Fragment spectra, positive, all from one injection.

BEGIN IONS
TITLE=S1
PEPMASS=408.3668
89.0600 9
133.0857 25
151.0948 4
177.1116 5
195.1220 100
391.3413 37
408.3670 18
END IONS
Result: Tentatively 2-[2-[2-(2-tetradecoxyethoxy)ethoxy]ethoxy]ethanol, CCCCCCCCCCCCCCOCCOCCOCCOCCO or a related isomer (C22H46O5, [M+NH4]+). Estimated probability 0.51. Observed at 2.6 min.
Peak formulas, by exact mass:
408.3670 = C22H50NO5+ (precursor)
391.3413 = C22H47O5+ loss of NH3
195.1220 = C8H19O5+
Possible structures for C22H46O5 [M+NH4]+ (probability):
2-[2-[2-(2-tetradecoxyethoxy)ethoxy]ethoxy]ethanol, CCCCCCCCCCCCCCOCCOCCOCCOCCO, p=0.51
none of these, p=0.49

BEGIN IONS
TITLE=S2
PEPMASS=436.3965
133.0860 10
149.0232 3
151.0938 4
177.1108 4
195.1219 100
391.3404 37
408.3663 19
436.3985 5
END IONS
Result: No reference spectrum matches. No formula scored well. Precursor loses C2H4 to 408.3663, C2H7N to 391.3404. By mass alone: 133.0860 C6H13O3+. Observed at 2.6 min.

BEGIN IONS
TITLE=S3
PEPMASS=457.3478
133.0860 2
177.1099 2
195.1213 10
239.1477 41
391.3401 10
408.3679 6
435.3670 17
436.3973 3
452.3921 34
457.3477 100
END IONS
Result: C24H50NaO6+; most likely C24H50O6 as [M+Na]+. No structure assigned. Estimated probability 0.73. Observed at 2.6 min.
Peak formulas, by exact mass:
457.3477 = C24H50NaO6+ (precursor)
391.3401 = C22H47O5+ loss of C2H3NaO
239.1477 = C10H23O6+
195.1213 = C8H19O5+
Possible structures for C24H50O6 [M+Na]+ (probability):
CCCCCCCCCCCCCCOCCOCCOCCOCCOCCO, p=0.50
none of these, p=0.50

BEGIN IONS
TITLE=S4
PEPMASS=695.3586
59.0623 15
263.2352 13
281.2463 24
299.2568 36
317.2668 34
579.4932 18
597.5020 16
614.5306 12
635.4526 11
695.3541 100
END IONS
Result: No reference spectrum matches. Formula candidates: C36H55O13+ (45% of fragment height). Observed at 2.9 min.

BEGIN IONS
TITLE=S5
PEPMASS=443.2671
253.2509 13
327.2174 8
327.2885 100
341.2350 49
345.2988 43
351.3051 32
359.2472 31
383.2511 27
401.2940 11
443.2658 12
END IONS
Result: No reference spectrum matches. Formula candidates: C20H45O6P2+ (56% of fragment height). Observed at 3.2 min.

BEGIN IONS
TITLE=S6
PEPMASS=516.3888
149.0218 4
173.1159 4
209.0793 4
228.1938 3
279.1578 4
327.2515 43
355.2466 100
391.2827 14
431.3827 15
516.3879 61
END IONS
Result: Tentative composition C28H54NO7+. Observed at 3.4 min.
Peak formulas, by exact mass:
516.3879 = C28H54NO7+ (precursor)
355.2466 = C20H35O5+
327.2515 = C19H35O4+

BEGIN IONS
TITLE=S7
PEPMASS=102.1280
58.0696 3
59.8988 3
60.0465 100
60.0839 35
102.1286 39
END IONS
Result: Tentative composition C6H16N+. Some main peaks are unassigned, so the spectrum may be mixed. Observed at 3.4 min.

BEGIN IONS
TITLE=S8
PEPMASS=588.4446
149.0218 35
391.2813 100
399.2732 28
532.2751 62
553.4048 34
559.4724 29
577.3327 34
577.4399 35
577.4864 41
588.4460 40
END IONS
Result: Tentative composition C32H62NO8+. The call may need more than this one scan. Some main peaks are unassigned, so the spectrum may be mixed. Observed at 3.5 min.

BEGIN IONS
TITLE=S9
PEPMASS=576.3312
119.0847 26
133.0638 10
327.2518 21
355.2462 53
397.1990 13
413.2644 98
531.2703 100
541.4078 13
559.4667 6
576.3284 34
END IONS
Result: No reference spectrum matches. Formula candidates: C28H51NO9P+ (83% of fragment height). By mass alone: 119.0847 C9H11+. Observed at 3.6 min.

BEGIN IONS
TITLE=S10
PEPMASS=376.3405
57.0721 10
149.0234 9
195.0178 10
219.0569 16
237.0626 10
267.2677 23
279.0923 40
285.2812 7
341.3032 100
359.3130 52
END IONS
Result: Tentative composition C21H46NO4+. This ion alone may not settle the call. Estimated probability 0.76. Observed at 3.6 min.
Peak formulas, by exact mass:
359.3130 = C21H43O4+ loss of NH3
341.3032 = C21H41O3+ loss of H2O + NH3
267.2677 = C18H35O+

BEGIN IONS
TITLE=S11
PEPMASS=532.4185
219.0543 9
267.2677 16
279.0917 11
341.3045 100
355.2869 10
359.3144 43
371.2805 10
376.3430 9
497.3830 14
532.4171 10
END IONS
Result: Tentative composition C29H58NO7+. Estimated probability 0.50. Observed at 3.6 min.
Peak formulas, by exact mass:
532.4171 = C29H58NO7+ (precursor)
497.3830 = C29H53O6+ loss of H2O + NH3
376.3430 = C21H46NO4+
371.2805 = C21H39O5+
359.3144 = C21H43O4+
341.3045 = C21H41O3+
267.2677 = C18H35O+
Possible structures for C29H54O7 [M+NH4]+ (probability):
CCCCCCCC(=O)OCC(CO)(COC(=O)CCCCCCC)COC(=O)CCCCCCC, p=0.09
none of these, p=0.91

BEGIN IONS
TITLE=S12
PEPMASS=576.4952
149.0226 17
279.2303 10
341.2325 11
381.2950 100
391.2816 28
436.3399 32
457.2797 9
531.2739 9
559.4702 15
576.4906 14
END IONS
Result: Tentative composition C36H66NO4+. Some main peaks are unassigned, so the spectrum may be mixed. Observed at 3.7 min.

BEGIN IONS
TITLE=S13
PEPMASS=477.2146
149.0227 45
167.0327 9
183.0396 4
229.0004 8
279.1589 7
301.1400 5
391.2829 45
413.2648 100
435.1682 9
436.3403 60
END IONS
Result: Tentative composition C22H39O7P2+. A better scan would help confirm this. Some main peaks are unassigned, so the spectrum may be mixed. Observed at 4.0 min.

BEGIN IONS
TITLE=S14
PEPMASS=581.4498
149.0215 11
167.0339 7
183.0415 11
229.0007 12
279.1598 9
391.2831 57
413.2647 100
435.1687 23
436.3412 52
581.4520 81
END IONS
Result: Tentative composition C36H62NaO4+. This ion alone may not settle the call. Estimated probability 0.74. Observed at 4.0 min.
Peak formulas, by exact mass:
581.4520 = C36H62NaO4+ (precursor)
413.2647 = C24H38NaO4+
279.1598 = C16H23O4+
183.0415 = C10H8NaO2+
167.0339 = C8H7O4+
149.0215 = C6H6NaO3+

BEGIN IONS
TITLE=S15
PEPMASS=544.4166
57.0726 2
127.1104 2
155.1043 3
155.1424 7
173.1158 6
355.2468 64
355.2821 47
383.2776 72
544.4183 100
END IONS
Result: Tentative composition C30H58NO7+. Observed at 4.1 min.
Peak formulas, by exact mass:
544.4183 = C30H58NO7+ (precursor)
383.2776 = C22H39O5+
355.2821 = C21H39O4+
355.2468 = C20H35O5+
173.1158 = C9H17O3+
155.1424 = C10H19O+

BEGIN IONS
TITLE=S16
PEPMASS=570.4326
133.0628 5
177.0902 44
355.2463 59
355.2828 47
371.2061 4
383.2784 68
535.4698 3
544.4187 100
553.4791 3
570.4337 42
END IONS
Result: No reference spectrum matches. Formula candidates: C32H60NO7+ (81% of fragment height). Observed at 4.1 min.

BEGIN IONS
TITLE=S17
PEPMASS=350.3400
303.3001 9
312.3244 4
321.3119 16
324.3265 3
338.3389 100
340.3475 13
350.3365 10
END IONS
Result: Tentative composition C23H44NO+. Estimated probability 0.64. Observed at 4.5 min.

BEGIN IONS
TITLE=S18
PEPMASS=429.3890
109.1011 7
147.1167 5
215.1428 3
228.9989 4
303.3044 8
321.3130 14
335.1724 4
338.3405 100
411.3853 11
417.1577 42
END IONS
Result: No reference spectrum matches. No formula scored well. By mass alone: 147.1167 C11H15+, 109.1011 C8H13+. Observed at 4.6 min.

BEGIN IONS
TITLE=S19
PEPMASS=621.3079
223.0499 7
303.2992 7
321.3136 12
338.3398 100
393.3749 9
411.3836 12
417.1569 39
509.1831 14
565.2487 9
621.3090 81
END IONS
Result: Tentative composition C33H51O7P2+. The call may need more than this one scan. Observed at 4.6 min.

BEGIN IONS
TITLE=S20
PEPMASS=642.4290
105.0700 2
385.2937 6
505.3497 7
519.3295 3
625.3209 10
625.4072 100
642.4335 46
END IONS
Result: Tentative composition C38H60NO7+. Estimated probability 0.51. Observed at 5.0 min.
Peak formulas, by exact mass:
642.4335 = C38H60NO7+ (precursor)
625.4072 = C38H57O7+ loss of NH3
505.3497 = C30H49O6+
385.2937 = C22H41O5+
Possible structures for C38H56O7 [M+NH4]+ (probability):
CCCCCCCCCCCCCCCC(=O)OCC(O)C1OC(c2ccc(C)cc2)OC2COC(c3ccc(C)cc3)OC21 (in silico), p=0.10
none of these, p=0.90

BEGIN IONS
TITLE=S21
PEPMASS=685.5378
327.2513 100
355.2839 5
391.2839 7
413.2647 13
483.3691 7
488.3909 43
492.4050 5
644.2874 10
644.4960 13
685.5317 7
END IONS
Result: Tentative composition C38H73N2O8+. This ion alone may not settle the call. Estimated probability 0.80. Observed at 5.2 min.
Peak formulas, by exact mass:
685.5317 = C38H73N2O8+ (precursor)
492.4050 = C30H54NO4+
488.3909 = C27H54NO6+
483.3691 = C28H51O6+
413.2647 = C21H37N2O6+
355.2839 = C21H39O4+
327.2513 = C19H35O4+

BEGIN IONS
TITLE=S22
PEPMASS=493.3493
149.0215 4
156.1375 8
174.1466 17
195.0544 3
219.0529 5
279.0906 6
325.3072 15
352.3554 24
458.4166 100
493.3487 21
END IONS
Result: Ion formula C27H50NaO6+; adduct and structure open. This ion alone may not settle the call. Some main peaks are unassigned, so the spectrum may be mixed. Observed at 5.2 min.

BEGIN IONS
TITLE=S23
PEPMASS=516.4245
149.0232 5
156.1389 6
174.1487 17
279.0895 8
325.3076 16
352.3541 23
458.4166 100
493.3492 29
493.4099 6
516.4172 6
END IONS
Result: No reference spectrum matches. Formula candidates: C29H58NO6+ (70% of fragment height). If C29H58NO6+: main product ions: 458.4166 C27H56NO4+, 352.3541 C23H46NO+, 325.3076 C21H41O2+, 174.1487 C9H20NO2+, 156.1389 C9H18NO+, 149.0232 C8H5O3+. Observed at 5.2 min.

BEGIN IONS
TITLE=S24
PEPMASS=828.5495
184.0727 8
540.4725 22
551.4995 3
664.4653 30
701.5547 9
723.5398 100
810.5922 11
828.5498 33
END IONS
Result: Tentative composition C48H79NO8P+. Observed at 5.5 min.

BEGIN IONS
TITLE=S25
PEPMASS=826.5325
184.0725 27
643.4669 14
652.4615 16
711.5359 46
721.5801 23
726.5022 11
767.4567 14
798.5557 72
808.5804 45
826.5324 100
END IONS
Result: Ion formula C46H78NNaO8P+; adduct and structure open. A better scan would help confirm this. Observed at 5.6 min.

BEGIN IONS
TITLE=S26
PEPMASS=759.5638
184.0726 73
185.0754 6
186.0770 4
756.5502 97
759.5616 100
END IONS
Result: Tentative composition C41H80N2O8P+. Observed at 6.0 min.

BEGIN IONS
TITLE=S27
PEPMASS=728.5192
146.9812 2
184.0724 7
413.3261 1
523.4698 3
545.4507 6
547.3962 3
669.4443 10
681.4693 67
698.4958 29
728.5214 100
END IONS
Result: C40H75NO8P+; most likely C40H74NO8P as [M+H]+. No structure assigned. A better scan would help confirm this. Estimated probability 0.83. Observed at 6.2 min.
Peak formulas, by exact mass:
728.5214 = C40H75NO8P+ (precursor)
681.4693 = C38H68NO7P+•
669.4443 = C37H66O8P+ loss of C3H9N
523.4698 = C33H63O4+
184.0724 = C5H15NO4P+

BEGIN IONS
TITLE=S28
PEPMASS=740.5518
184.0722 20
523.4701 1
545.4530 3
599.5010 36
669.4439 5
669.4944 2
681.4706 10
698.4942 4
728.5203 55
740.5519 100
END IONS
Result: Tentative composition C42H79NO7P+. A better scan would help confirm this. Observed at 6.2 min.

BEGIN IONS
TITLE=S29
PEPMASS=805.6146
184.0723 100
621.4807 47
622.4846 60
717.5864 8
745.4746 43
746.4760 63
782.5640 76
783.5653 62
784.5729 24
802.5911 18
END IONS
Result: Tentative composition C47H86N2O6P+. A better scan would help confirm this. Observed at 6.3 min.

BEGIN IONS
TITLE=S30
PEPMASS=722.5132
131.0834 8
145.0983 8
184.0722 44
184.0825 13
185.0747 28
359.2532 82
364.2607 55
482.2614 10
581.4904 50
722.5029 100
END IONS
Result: Tentative composition C41H73NO7P+. A better scan would help confirm this. Estimated probability 0.87. Observed at 6.3 min.
Peak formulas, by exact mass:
722.5029 = C41H73NO7P+ (precursor)
581.4904 = C39H65O3+
184.0722 = C5H15NO4P+

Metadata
Organism or sample type: Homo sapiens
This injection: material: plasma
Study: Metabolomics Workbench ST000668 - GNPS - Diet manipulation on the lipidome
